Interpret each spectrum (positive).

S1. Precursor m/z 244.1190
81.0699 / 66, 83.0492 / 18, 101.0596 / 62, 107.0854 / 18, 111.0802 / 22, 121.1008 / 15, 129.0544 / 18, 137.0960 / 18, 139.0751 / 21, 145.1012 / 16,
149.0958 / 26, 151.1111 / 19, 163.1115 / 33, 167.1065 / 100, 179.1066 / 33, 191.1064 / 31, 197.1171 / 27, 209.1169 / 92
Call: By mass alone: 163.1115 C11H15O+, 149.0958 C10H13O+, 137.0960 C9H13O+, 129.0544 C6H9O3+, 121.1008 C9H13+, 107.0854 C8H11+, 101.0596 C5H9O2+, 83.0492 C5H7O+, 81.0699 C6H9+. RT 2.1 min.

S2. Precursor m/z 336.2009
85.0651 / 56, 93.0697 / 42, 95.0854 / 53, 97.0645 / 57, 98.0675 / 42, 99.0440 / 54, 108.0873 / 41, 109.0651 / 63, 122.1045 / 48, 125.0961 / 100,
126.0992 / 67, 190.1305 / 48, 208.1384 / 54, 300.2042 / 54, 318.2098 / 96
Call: Best ion formula, uncertain: C15H30NO7+. This spectrum alone may not be enough to confirm it. RT 3.8 min.

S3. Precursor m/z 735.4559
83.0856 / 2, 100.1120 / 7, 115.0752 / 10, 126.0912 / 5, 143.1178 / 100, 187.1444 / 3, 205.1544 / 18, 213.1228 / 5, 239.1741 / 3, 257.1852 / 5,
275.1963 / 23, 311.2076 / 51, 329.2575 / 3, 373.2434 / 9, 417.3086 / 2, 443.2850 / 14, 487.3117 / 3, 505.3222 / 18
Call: By mass alone: 143.1178 C7H15N2O+, 115.0752 C6H11O2+, 100.1120 C6H14N+. RT 4.1 min.

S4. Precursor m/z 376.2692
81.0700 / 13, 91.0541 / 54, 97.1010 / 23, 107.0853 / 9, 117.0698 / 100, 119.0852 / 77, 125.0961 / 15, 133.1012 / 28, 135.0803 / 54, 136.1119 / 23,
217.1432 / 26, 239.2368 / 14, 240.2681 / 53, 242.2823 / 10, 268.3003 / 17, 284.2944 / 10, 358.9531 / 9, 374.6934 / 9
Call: Best ion formula, uncertain: C19H38NO6+. This scan alone may not settle the call. (p = 0.79). RT 6.1 min.
Fragment ions: 81.0700: C6H9+; 91.0541: C7H7+; 97.1010: C7H13+; 107.0853: C8H11+; 117.0698: C9H9+; 119.0852: C9H11+; 133.1012: C10H13+; 217.1432: C11H21O4+; 239.2368: C16H31O+; 240.2681: C16H34N+

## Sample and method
Organism listed for the study: Homo sapiens
MS platform: Q Exactive
Extract: ethanol
Material: surface swab
Setting: house
Study: Homechem LCMS data
